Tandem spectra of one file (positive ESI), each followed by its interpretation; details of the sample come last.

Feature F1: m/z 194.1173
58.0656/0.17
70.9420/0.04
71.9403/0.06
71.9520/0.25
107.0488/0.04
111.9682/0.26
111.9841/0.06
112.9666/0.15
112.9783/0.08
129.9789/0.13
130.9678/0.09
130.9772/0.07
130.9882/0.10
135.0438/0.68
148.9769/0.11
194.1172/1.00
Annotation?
Likely formula C11H16NO2 ([M]+, ion C11H16NO2+). tR 7.2 min.

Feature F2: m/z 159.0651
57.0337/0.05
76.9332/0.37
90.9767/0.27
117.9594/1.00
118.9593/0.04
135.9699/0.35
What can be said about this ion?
Likely inorganic or metal-containing ion. tR 7.3 min.

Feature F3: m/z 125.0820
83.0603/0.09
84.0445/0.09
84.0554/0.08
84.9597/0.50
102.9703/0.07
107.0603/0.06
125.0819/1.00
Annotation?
Likely formula C5H8N4 ([M+H]+, ion C5H9N4+). tR 7.3 min.

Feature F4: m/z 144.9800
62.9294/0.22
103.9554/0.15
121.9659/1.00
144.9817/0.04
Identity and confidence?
Likely inorganic or metal-containing ion. tR 7.4 min.

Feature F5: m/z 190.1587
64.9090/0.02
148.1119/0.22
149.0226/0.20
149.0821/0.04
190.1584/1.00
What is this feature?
Tentative composition C13H20N+. tR 7.4 min.

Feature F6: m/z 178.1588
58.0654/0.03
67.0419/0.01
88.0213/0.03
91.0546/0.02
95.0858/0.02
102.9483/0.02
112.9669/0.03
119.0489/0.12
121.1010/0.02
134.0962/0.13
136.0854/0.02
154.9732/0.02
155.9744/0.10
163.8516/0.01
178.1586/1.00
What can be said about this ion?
Tentative composition C12H20N+. tR 7.5 min.

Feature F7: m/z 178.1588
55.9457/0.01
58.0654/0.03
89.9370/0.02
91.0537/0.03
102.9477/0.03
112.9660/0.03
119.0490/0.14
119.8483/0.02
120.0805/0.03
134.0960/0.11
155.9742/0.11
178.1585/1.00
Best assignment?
Tentative composition C12H20N+. tR 7.4 min.

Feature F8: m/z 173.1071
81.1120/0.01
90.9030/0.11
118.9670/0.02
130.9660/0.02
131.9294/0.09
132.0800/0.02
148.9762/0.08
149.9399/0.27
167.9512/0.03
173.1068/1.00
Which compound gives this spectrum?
Likely inorganic or metal-containing ion. tR 7.4 min.

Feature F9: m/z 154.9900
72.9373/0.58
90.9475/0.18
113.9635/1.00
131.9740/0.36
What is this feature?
Likely inorganic or metal-containing ion. tR 7.4 min.

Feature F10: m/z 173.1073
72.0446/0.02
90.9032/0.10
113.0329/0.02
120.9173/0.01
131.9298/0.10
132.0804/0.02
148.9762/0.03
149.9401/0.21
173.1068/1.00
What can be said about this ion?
Likely inorganic or metal-containing ion. tR 7.6 min.

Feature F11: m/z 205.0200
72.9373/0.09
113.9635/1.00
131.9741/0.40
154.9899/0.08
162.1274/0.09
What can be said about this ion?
Likely inorganic or metal-containing ion. tR 7.6 min.

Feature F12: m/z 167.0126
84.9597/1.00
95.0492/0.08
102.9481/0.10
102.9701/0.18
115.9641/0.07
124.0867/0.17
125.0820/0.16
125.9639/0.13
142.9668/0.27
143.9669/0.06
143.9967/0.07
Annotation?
Likely inorganic or metal-containing ion. tR 7.5 min.

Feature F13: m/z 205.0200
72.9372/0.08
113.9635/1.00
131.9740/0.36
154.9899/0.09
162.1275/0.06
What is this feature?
Likely inorganic or metal-containing ion. tR 7.4 min.

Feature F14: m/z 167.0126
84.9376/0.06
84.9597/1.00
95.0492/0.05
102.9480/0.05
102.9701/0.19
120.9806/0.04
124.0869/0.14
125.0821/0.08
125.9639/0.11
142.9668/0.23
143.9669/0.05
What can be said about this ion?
Likely inorganic or metal-containing ion. tR 7.3 min.

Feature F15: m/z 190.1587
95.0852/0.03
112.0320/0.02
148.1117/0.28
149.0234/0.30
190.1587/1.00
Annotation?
Tentative composition C13H20N+. tR 7.2 min.
Peaks:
  95.0852 C7H11+ (C6H9N lost)
  148.1117 C10H14N+ (C3H6 lost)
  190.1587 C13H20N+ precursor

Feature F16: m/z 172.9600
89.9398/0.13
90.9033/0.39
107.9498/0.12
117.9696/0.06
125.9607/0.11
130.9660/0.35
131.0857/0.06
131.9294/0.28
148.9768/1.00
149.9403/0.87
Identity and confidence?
Likely inorganic or metal-containing ion. tR 7.4 min.

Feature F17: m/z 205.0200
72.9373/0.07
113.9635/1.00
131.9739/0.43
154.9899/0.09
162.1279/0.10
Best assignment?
Likely inorganic or metal-containing ion. tR 7.2 min.

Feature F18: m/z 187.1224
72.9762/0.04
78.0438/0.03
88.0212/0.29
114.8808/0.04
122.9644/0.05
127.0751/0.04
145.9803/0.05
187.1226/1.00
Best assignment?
Tentative composition C12H15N2+. A better scan would help confirm this. tR 7.3 min.

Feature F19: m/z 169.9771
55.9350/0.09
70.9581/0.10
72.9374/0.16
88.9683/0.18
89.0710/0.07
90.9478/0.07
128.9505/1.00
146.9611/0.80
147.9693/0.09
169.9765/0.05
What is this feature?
Likely inorganic or metal-containing ion. tR 7.2 min.

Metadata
Species: Rattus
Mass spectrometer: Q Exactive
Preparation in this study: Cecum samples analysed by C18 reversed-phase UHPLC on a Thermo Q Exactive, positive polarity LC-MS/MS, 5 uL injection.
Material: cecum
Method: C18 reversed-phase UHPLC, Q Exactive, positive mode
Study: SEED - Rat Cecum
Repository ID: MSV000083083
